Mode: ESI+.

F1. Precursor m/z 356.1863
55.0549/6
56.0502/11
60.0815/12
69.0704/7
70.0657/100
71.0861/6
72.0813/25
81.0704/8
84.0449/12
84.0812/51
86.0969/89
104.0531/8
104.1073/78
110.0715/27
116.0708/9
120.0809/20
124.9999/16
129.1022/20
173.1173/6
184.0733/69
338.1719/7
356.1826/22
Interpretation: Low-mass fragments fit 120.0809 C8H10N+, 116.0708 C5H10NO2+, 110.0715 C5H8N3+, 104.1073 C5H14NO+, 86.0969 C5H12N+, 84.0812 C5H10N+, 84.0449 C4H6NO+, 81.0704 C6H9+, 72.0813 C4H10N+, 71.0861 C5H11+, 70.0657 C4H8N+, 69.0704 C5H9+, 60.0815 C3H10N+, 56.0502 C3H6N+, 55.0549 C4H7+. Possible markers: 120.0809 (phenylalanine immonium), 110.0715 (histidine immonium), 104.1073 (choline). No confident formula. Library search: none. Retention 139 s.

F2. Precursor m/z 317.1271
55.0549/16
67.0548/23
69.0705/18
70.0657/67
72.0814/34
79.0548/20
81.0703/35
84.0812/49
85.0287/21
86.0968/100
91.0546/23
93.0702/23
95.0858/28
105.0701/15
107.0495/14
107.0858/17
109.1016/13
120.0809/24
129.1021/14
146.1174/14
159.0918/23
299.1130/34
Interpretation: Low-mass fragments fit 159.0918 C10H11N2+, 120.0809 C8H10N+, 109.1016 C8H13+, 107.0858 C8H11+, 107.0495 C7H7O+, 105.0701 C8H9+, 95.0858 C7H11+, 93.0702 C7H9+, 91.0546 C7H7+, 86.0968 C5H12N+, 85.0287 C4H5O2+, 84.0812 C5H10N+, 81.0703 C6H9+, 79.0548 C6H7+, 72.0814 C4H10N+, 70.0657 C4H8N+, 69.0705 C5H9+, 67.0548 C5H7+, 55.0549 C4H7+. Possible markers: 159.0918 (tryptophan immonium), 120.0809 (phenylalanine immonium), 91.0546 (benzyl or tropylium). Formula candidates: C20H17N2O2+ (94% of fragment height). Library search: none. Retention 143 s.

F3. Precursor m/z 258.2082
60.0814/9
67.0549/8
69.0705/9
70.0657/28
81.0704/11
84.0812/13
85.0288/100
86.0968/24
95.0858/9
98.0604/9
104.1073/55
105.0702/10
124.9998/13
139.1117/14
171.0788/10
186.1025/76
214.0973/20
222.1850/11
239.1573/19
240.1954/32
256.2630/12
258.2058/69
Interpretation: Tentative composition C14H28NO3+. Retention 138 s.
Peaks:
- m/z 258.2058 C14H28NO3+ (precursor)
- m/z 240.1954 C14H26NO2+ loss of H2O
- m/z 222.1850 C14H24NO+ loss of 2 H2O
- m/z 139.1117 C9H15O+
- m/z 105.0702 C8H9+
- m/z 104.1073 C5H14NO+
- m/z 98.0604 C5H8NO+
- m/z 95.0858 C7H11+
- m/z 86.0968 C5H12N+
- m/z 85.0288 C4H5O2+
- m/z 84.0812 C5H10N+
- m/z 81.0704 C6H9+
- m/z 70.0657 C4H8N+
- m/z 69.0705 C5H9+
- m/z 67.0549 C5H7+
- m/z 60.0814 C3H10N+

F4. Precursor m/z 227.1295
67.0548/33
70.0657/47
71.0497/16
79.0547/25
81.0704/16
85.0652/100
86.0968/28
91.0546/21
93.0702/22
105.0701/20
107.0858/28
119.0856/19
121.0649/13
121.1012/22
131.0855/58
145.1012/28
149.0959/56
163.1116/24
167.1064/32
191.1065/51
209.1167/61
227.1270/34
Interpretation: Low-mass fragments fit 121.1012 C9H13+, 119.0856 C9H11+, 107.0858 C8H11+, 105.0701 C8H9+, 93.0702 C7H9+, 91.0546 C7H7+, 86.0968 C5H12N+, 85.0652 C5H9O+, 81.0704 C6H9+, 79.0547 C6H7+, 71.0497 C4H7O+, 67.0548 C5H7+. Possible markers: 91.0546 (benzyl or tropylium), 86.0968 (leucine or isoleucine immonium). No confident formula. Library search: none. Retention 138 s.

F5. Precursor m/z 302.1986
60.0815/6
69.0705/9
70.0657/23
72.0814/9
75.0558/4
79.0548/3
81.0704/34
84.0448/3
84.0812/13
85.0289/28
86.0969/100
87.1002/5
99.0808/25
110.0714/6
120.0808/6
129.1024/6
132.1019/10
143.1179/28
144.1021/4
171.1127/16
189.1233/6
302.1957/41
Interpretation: Low-mass fragments fit 110.0714 C5H8N3+, 99.0808 C6H11O+, 86.0969 C5H12N+, 85.0289 C4H5O2+, 84.0812 C5H10N+, 81.0704 C6H9+, 72.0814 C4H10N+, 70.0657 C4H8N+, 69.0705 C5H9+, 60.0815 C3H10N+. Possible markers: 86.0969 (leucine or isoleucine immonium), 85.0289 (the acylcarnitine marker), 70.0657 (proline immonium). Formula candidates: C14H29N3O2P+ (94% of fragment height). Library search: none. Retention 137 s.

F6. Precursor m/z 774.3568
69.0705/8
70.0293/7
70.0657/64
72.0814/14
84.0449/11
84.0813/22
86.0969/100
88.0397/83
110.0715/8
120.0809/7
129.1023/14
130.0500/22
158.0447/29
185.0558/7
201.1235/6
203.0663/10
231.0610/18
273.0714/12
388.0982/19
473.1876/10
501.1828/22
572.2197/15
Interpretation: Ion C32H52N7O15+, likely [M+H]+ of C32H51N7O15; structure open. A better scan would help confirm this. Retention 143 s.
Peaks:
- m/z 231.0610 C8H11N2O6+
- m/z 203.0663 C7H11N2O5+
- m/z 201.1235 C9H17N2O3+
- m/z 185.0558 C7H9N2O4+
- m/z 158.0447 C6H8NO4+
- m/z 130.0500 C5H8NO3+
- m/z 129.1023 C6H13N2O+
- m/z 120.0809 C8H10N+
- m/z 110.0715 C5H8N3+
- m/z 88.0397 C3H6NO2+
- m/z 86.0969 C5H12N+
- m/z 84.0813 C5H10N+
- m/z 84.0449 C4H6NO+
- m/z 72.0814 C4H10N+
- m/z 70.0657 C4H8N+
- m/z 70.0293 C3H4NO+
- m/z 69.0705 C5H9+

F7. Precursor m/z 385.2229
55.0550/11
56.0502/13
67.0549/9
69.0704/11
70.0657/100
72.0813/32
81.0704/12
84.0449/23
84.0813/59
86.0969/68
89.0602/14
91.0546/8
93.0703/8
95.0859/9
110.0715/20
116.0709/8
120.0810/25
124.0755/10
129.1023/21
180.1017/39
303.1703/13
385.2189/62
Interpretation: Low-mass fragments fit 120.0810 C8H10N+, 116.0709 C5H10NO2+, 95.0859 C7H11+, 93.0703 C7H9+, 91.0546 C7H7+, 89.0602 C4H9O2+, 86.0969 C5H12N+, 84.0813 C5H10N+, 84.0449 C4H6NO+, 81.0704 C6H9+, 72.0813 C4H10N+, 70.0657 C4H8N+, 69.0704 C5H9+, 67.0549 C5H7+, 56.0502 C3H6N+, 55.0550 C4H7+. Possible markers: 120.0810 (phenylalanine immonium), 86.0969 (leucine or isoleucine immonium), 84.0813 (lysine or pipecolate immonium). Formula candidates: C21H29N4O3+ (100% of fragment height). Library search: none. Retention 142 s.

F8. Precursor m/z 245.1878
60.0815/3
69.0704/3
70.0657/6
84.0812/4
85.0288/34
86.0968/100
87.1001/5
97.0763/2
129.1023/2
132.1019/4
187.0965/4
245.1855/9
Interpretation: Tentatively Leucylleucine, CC(C)CC(N)C(=O)NC(CC(C)C)C(=O)O or a related isomer (C12H24N2O3, [M+H]+). Likely class: Carboxylic acids and derivatives. Retention 135 s.
Structure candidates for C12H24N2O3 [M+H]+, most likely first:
- Leucylleucine, CC(C)CC(N)C(=O)NC(CC(C)C)C(=O)O: 55%
- H-Leu-Ile-OH, CCC(C)C(NC(=O)C(N)CC(C)C)C(=O)O: 5%
- H-Ile-Leu-OH, CCC(C)C(N)C(=O)NC(CC(C)C)C(=O)O: 4%
- Isoleucylisoleucine, CCC(C)C(N)C(=O)NC(C(=O)O)C(C)CC: 3%
- something else: 33%
Peaks:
- m/z 245.1855 C12H25N2O3+ (precursor)
- m/z 86.0968 C5H12N+
- m/z 85.0288 C4H5O2+
- m/z 70.0657 C4H8N+

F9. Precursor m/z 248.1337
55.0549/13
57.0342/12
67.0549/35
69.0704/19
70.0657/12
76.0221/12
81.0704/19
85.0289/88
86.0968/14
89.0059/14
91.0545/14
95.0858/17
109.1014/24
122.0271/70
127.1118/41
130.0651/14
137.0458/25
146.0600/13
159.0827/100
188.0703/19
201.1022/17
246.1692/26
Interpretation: Low-mass fragments fit 95.0858 C7H11+, 86.0968 C5H12N+, 85.0289 C4H5O2+, 81.0704 C6H9+, 70.0657 C4H8N+, 69.0704 C5H9+, 67.0549 C5H7+, 57.0342 C3H5O+, 55.0549 C4H7+. No confident formula. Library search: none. Retention 143 s.

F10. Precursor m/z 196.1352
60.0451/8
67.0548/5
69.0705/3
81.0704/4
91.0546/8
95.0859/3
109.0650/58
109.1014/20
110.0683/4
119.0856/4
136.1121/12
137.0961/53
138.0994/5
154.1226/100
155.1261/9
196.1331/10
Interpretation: Low-mass fragments fit 109.1014 C8H13+, 91.0546 C7H7+, 67.0548 C5H7+, 60.0451 C2H6NO+. No confident formula. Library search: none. Retention 143 s.

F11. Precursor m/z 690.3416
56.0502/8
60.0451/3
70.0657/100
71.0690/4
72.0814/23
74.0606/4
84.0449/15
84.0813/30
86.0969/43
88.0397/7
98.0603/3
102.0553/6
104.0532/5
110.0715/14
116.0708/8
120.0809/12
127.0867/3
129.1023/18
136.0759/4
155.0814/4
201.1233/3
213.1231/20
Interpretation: Tentative composition C30H52N5O11S+. A better scan would help confirm this. Retention 142 s.
Peaks:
- m/z 213.1231 C10H17N2O3+
- m/z 136.0759 C8H10NO+
- m/z 129.1023 C6H13N2O+
- m/z 120.0809 C8H10N+
- m/z 116.0708 C5H10NO2+
- m/z 110.0715 C5H8N3+
- m/z 104.0532 C4H10NS+
- m/z 102.0553 C4H8NO2+
- m/z 88.0397 C3H6NO2+
- m/z 86.0969 C5H12N+
- m/z 84.0813 C5H10N+
- m/z 84.0449 C4H6NO+
- m/z 74.0606 C3H8NO+
- m/z 72.0814 C4H10N+
- m/z 70.0657 C4H8N+
- m/z 56.0502 C3H6N+

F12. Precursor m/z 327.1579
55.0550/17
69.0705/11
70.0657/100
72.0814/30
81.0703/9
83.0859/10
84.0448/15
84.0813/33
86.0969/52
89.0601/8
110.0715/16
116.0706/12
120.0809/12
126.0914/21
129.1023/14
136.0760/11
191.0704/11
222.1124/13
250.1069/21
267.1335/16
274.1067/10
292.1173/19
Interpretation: Low-mass fragments fit 120.0809 C8H10N+, 116.0706 C5H10NO2+, 89.0601 C4H9O2+, 86.0969 C5H12N+, 84.0813 C5H10N+, 84.0448 C4H6NO+, 83.0859 C6H11+, 81.0703 C6H9+, 72.0814 C4H10N+, 70.0657 C4H8N+, 69.0705 C5H9+, 55.0550 C4H7+. Possible markers: 86.0969 (leucine or isoleucine immonium), 84.0813 (lysine or pipecolate immonium), 84.0448 (glutamate or glutamine fragment). No confident formula. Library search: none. Retention 140 s.

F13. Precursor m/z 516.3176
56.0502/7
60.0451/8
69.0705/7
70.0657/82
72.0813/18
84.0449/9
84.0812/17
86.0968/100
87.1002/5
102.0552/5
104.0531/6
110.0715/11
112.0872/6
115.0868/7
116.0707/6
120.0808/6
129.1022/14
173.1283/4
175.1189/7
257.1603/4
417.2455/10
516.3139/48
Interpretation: Tentative composition C22H42N7O7+. A better scan would help confirm this. Retention 137 s.
Peaks:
- m/z 516.3139 C22H42N7O7+ (precursor)
- m/z 417.2455 C17H33N6O6+ loss of C5H9NO
- m/z 175.1189 C6H15N4O2+
- m/z 129.1022 C6H13N2O+
- m/z 120.0808 C8H10N+
- m/z 116.0707 C5H10NO2+
- m/z 115.0868 C5H11N2O+
- m/z 112.0872 C5H10N3+
- m/z 110.0715 C5H8N3+
- m/z 102.0552 C4H8NO2+
- m/z 86.0968 C5H12N+
- m/z 84.0812 C5H10N+
- m/z 84.0449 C4H6NO+
- m/z 72.0813 C4H10N+
- m/z 70.0657 C4H8N+
- m/z 69.0705 C5H9+
- m/z 60.0451 C2H6NO+
- m/z 56.0502 C3H6N+

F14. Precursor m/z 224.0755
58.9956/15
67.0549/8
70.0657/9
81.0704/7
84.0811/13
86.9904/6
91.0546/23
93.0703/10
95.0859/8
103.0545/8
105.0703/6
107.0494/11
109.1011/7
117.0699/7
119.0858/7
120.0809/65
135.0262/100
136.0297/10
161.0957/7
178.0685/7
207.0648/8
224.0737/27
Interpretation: Ion C11H14NO2S+, likely [M+H]+ of C11H13NO2S; structure open. Retention 137 s.
Peaks:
- m/z 224.0737 C11H14NO2S+ (precursor)
- m/z 178.0685 C10H12NS+ loss of CH2O2
- m/z 161.0957 C11H13O+ loss of HNOS
- m/z 135.0262 C8H7S+ loss of C3H7NO2
- m/z 120.0809 C8H10N+
- m/z 119.0858 C9H11+
- m/z 117.0699 C9H9+
- m/z 109.1011 C8H13+
- m/z 107.0494 C7H7O+
- m/z 105.0703 C8H9+
- m/z 103.0545 C8H7+
- m/z 95.0859 C7H11+
- m/z 93.0703 C7H9+
- m/z 91.0546 C7H7+
- m/z 86.9904 C3H3OS+
- m/z 84.0811 C5H10N+
- m/z 81.0704 C6H9+
- m/z 70.0657 C4H8N+
- m/z 67.0549 C5H7+
- m/z 58.9956 C2H3S+

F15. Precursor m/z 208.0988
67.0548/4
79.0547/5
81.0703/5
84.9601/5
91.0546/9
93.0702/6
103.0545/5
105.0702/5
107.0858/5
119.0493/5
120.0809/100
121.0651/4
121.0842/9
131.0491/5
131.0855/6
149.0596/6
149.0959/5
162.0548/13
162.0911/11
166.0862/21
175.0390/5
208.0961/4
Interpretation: Low-mass fragments fit 131.0855 C10H11+, 120.0809 C8H10N+, 107.0858 C8H11+, 93.0702 C7H9+, 91.0546 C7H7+, 81.0703 C6H9+. Possible markers: 120.0809 (phenylalanine immonium). No confident formula. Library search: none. Retention 141 s.

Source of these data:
Sample origin: Mus musculus
MS platform: Q Exactive Plus
Study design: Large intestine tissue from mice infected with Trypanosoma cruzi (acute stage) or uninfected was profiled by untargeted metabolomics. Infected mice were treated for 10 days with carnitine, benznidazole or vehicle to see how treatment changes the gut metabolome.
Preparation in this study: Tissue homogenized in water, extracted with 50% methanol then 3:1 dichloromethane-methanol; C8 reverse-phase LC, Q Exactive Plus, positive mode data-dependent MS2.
Sample metadata: material: large intestine tissue; treatment: benznidazole; health: acute Chagas disease (T. cruzi infected); time: 10 days of treatment; intestine segment position: B
Study: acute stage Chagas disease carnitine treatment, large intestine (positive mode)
